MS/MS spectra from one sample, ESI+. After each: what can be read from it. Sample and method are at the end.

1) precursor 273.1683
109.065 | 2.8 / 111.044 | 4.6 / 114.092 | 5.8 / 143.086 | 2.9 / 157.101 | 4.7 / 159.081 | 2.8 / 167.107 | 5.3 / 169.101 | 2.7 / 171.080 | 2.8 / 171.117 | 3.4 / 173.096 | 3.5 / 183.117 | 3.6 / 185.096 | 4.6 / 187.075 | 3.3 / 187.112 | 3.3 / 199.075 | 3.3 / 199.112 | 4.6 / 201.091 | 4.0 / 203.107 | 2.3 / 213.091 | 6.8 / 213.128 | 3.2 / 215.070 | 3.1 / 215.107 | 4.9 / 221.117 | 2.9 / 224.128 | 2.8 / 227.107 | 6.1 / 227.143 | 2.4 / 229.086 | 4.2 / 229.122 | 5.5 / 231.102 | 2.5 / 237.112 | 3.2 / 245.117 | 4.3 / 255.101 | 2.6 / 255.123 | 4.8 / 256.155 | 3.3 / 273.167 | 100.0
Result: Ion formula probably C12H26NaO5+. Another ion of the same compound would help confirm this. Retention time: 5.0 min.

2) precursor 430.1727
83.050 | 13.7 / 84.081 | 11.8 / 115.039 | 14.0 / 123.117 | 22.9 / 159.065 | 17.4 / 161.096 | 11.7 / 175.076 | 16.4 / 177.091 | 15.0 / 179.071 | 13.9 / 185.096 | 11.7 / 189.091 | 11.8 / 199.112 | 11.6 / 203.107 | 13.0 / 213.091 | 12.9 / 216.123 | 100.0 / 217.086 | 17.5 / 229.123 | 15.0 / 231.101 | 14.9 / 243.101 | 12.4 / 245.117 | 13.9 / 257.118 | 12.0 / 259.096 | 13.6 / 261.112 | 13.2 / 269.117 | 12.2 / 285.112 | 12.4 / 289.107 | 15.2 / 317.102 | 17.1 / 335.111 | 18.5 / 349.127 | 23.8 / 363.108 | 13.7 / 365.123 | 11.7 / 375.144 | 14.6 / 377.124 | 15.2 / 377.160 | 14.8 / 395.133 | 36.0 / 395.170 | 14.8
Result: Peaks explained: 395.133 C19H23O9+, 216.123 C10H18NO4+. Ion formula probably C19H28NO10+. Retention time: 5.0 min.

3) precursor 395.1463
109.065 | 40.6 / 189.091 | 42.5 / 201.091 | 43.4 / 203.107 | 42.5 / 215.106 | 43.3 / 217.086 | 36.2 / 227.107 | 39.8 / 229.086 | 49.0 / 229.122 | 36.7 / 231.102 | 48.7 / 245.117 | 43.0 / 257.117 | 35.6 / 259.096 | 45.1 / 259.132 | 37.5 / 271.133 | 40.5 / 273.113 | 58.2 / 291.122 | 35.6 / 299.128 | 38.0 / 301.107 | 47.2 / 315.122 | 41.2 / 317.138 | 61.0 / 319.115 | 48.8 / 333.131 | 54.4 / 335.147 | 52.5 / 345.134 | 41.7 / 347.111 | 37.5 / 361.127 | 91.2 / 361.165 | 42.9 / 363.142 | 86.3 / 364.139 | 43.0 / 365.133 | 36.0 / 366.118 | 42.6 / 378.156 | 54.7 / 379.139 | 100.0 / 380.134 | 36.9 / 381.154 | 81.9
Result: Reads as metal adduct ion. Retention time: 5.0 min.

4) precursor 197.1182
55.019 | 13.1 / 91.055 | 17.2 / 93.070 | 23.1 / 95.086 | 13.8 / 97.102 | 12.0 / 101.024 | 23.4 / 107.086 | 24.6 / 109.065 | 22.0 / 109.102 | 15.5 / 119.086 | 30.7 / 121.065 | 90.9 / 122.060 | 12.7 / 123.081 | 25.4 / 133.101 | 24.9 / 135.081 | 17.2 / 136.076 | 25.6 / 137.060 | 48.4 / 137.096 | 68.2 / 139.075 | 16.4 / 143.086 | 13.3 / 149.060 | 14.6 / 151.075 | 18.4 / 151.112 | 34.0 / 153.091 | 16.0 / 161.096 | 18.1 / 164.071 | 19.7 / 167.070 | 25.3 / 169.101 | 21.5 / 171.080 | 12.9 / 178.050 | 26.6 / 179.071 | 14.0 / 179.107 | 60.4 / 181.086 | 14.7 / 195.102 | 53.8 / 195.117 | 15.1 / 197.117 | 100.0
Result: Ion formula C11H17O3+; adduct and structure open. This scan alone may not settle the call. Retention time: 5.0 min.

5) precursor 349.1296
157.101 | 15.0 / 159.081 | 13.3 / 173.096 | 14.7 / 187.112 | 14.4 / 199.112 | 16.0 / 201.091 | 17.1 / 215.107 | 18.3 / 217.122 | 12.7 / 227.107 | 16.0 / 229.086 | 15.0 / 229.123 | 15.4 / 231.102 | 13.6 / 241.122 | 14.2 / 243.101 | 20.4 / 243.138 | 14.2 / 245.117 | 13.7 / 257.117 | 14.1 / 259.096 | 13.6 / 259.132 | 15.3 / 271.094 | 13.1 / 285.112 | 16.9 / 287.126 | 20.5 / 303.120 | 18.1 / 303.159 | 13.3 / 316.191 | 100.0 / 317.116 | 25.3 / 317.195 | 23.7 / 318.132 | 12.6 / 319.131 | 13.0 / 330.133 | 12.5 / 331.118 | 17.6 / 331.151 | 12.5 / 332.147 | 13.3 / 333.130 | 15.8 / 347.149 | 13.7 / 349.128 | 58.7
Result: Fragment formulas: 331.118 C18H19O6+, 243.101 C15H15O3+, 215.107 C14H15O2+. Ion formula probably C18H21O7+. Retention time: 5.0 min.

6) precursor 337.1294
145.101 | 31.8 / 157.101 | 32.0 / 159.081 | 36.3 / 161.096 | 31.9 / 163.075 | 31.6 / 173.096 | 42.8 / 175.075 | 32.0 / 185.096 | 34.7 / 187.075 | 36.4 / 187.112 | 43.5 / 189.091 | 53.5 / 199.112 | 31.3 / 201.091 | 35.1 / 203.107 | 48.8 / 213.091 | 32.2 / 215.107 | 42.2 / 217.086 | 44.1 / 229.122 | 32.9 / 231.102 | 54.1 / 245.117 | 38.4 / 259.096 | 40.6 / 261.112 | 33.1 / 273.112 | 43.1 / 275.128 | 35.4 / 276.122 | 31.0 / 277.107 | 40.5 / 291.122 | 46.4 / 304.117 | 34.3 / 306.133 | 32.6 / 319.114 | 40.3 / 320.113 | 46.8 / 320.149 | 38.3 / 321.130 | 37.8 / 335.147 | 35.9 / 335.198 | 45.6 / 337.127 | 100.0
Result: C17H21O7+; most likely C17H20O7 as [M+H]+. No structure assigned. Retention time: 5.0 min.

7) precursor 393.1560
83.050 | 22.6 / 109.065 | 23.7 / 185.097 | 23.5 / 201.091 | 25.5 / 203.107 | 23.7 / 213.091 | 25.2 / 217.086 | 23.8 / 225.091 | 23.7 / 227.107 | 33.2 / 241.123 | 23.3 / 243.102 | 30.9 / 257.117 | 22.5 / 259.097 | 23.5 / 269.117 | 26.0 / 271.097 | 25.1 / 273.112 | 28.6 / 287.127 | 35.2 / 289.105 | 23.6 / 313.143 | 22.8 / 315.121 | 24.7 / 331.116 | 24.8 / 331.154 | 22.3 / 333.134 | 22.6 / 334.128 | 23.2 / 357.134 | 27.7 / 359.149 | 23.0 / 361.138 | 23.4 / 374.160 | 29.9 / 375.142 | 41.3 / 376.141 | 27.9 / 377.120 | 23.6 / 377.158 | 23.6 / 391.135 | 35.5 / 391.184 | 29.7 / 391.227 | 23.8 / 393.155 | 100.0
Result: Peaks explained: 287.127 C17H19O4+, 273.112 C16H17O4+, 243.102 C15H15O3+, 227.107 C15H15O2+. Ion formula probably C20H25O8+. Retention time: 5.1 min.

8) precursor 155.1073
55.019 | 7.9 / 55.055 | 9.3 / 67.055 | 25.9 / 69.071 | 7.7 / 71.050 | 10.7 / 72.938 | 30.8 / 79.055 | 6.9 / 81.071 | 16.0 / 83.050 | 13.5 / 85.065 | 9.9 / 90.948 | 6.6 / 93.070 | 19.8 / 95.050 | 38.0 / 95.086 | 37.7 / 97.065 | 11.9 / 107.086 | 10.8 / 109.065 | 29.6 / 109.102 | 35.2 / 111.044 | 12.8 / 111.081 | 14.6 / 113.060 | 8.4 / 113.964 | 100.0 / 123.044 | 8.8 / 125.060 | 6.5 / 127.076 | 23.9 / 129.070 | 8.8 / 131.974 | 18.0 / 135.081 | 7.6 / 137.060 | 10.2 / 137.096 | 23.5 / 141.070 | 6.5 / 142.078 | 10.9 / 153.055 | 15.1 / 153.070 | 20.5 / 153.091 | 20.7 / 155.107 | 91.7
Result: Peaks explained: 109.102 C8H13+, 109.065 C7H9O+, 95.086 C7H11+, 95.050 C6H7O+. Ion formula C9H15O2+; adduct and structure open. Retention time: 5.1 min.

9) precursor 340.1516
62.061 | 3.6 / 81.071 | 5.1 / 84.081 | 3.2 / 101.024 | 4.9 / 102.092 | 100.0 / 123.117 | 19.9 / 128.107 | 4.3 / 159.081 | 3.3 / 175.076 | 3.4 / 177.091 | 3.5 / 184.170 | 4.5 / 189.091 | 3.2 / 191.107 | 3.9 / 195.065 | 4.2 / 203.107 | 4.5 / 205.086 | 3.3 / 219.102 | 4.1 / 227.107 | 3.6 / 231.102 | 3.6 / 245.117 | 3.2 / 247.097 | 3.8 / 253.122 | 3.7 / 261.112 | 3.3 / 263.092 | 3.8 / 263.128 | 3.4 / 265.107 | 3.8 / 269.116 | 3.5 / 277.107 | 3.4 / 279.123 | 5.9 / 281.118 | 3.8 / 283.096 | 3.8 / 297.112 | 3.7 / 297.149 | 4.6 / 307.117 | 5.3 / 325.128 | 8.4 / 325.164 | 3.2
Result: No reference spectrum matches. Formula candidates: C15H22N3O6+ (score 0.47, explains 92%). Low-mass fragments fit 123.117 C9H15+, 102.092 C5H12NO+, 81.071 C6H9+. Retention time: 5.1 min.

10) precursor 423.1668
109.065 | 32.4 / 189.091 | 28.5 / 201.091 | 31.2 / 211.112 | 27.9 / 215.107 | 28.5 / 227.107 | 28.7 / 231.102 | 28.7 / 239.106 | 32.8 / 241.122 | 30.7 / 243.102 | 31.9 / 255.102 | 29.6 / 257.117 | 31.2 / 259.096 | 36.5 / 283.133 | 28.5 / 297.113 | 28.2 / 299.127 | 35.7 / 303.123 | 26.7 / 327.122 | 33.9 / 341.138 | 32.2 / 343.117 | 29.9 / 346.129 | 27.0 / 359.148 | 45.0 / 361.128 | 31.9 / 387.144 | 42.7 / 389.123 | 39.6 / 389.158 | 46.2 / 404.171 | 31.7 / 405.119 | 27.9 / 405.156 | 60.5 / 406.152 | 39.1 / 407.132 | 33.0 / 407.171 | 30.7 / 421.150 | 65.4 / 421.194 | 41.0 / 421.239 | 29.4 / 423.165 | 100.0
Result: Fragments: 405.156 C21H25O8+, 389.123 C20H21O8+, 387.144 C21H23O7+. Ion formula probably C21H27O9+. Retention time: 5.1 min.

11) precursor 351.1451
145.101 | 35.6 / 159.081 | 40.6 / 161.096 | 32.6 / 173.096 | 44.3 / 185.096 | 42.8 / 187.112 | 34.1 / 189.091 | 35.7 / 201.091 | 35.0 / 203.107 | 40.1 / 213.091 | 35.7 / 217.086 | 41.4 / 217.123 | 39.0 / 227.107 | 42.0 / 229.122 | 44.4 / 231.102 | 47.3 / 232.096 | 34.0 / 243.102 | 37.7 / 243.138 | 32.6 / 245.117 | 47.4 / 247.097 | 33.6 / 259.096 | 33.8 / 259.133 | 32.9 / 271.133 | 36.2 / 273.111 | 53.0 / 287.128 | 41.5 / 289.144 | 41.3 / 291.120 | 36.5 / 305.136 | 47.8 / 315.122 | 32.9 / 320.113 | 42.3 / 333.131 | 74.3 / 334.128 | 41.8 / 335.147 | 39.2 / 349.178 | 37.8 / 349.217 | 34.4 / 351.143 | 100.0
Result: Peaks explained: 245.117 C15H17O3+, 231.102 C14H15O3+, 229.122 C15H17O2+, 173.096 C12H13O+. C18H23O7+; most likely C18H22O7 as [M+H]+. No structure assigned. Retention time: 5.1 min.

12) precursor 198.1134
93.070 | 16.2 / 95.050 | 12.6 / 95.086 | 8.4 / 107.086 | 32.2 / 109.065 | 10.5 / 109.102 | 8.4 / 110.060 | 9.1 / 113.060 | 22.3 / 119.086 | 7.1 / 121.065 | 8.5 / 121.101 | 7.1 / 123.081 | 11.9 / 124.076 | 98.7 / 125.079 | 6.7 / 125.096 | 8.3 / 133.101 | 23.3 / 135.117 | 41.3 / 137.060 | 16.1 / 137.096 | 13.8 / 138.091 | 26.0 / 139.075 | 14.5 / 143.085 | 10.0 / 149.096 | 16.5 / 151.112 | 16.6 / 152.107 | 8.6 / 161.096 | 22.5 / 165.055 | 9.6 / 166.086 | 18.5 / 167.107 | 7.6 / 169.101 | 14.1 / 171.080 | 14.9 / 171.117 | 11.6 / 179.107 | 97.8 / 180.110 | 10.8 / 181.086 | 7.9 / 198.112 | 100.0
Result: Fragment formulas: 138.091 C8H12NO+, 124.076 C7H10NO+, 113.060 C6H9O2+, 107.086 C8H11+. C10H16NO3+; most likely C10H15NO3 as [M+H]+. No structure assigned. Retention time: 5.2 min.

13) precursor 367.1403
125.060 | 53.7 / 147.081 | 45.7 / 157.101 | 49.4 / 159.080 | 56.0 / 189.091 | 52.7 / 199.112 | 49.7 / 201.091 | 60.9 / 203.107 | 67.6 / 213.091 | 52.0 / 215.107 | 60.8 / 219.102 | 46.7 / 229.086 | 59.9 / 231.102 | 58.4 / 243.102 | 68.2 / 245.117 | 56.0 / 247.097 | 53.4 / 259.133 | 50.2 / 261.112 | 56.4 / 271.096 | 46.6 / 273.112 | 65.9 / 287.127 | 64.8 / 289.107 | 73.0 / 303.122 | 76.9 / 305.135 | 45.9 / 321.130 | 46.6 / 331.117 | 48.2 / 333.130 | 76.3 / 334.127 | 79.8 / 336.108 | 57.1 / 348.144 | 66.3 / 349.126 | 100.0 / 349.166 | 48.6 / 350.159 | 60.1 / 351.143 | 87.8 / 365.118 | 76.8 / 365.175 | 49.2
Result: C18H23O8+; most likely C18H22O8 as [M+H]+. No structure assigned. Retention time: 5.2 min.

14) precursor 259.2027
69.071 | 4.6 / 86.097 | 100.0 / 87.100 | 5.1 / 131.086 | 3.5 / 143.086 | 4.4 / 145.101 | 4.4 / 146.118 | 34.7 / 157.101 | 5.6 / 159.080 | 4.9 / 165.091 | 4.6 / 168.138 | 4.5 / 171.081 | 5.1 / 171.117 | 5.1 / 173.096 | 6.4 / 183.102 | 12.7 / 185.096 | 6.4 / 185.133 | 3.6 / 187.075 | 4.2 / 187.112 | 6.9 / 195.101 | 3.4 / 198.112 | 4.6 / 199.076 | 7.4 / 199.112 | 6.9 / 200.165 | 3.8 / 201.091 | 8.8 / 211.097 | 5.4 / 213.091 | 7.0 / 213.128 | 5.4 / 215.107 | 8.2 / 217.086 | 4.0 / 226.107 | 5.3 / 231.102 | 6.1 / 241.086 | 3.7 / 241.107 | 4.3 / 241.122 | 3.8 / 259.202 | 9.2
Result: Peaks explained: 146.118 C7H16NO2+, 86.097 C5H12N+, 69.071 C5H9+. C13H27N2O3+; most likely C13H26N2O3 as [M+H]+. No structure assigned. Retention time: 5.2 min.
Chance of each structure for C13H26N2O3 [M+H]+: Leu-leu-ome, COC(=O)C(CC(C)C)NC(=O)C(N)CC(C)C (15%); methyl 2-(3-isopentylureido)-3-methylpentanoate, CCC(C)C(NC(=O)NCCC(C)C)C(=O)OC (5%); CCC(C)C(NC(=O)C(N)CC(C)C)C(=O)OC (in silico) (3%); not listed (77%)

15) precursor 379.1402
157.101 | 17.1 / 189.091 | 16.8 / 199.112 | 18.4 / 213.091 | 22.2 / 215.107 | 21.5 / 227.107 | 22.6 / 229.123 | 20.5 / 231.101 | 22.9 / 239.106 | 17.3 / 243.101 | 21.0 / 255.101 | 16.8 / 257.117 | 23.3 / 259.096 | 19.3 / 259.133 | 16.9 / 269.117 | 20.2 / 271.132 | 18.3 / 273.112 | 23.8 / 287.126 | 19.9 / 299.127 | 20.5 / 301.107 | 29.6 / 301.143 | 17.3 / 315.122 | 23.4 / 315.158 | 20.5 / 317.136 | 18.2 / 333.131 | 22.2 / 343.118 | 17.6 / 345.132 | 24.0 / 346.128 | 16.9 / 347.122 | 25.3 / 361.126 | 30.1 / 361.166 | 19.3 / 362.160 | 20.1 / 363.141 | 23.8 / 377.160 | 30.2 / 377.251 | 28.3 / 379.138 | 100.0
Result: Assigned ions: 315.122 C18H19O5+, 301.107 C17H17O5+, 273.112 C16H17O4+. Ion formula C19H23O8+; adduct and structure open. Retention time: 5.2 min.

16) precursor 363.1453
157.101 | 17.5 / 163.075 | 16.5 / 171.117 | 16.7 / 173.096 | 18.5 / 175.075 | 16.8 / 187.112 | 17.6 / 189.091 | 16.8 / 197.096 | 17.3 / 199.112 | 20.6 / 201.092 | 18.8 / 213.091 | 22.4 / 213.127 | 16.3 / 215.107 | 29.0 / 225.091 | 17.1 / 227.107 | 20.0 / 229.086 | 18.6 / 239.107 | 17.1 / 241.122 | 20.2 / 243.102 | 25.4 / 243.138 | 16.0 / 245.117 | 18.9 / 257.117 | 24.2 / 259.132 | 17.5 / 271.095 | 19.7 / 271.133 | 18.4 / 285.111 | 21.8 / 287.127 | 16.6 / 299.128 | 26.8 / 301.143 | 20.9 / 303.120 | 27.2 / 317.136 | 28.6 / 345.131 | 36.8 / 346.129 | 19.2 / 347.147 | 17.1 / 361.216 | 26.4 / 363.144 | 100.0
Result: Fragment formulas: 301.143 C18H21O4+, 299.128 C18H19O4+, 257.117 C16H17O3+, 243.102 C15H15O3+, 215.107 C14H15O2+, 213.091 C14H13O2+. Ion formula C19H23O7+; adduct and structure open. Retention time: 5.3 min.

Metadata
Listed for the study as a whole: Synechococcus, environmental samples
Instrument: Q Exactive HF-X
Preparation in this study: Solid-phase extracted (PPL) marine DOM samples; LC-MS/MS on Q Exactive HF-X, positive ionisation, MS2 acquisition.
Method: positive mode, MS2, Q Exactive HF-X
Study: DOM Interlab-LCMS 2021 - lab 18
MassIVE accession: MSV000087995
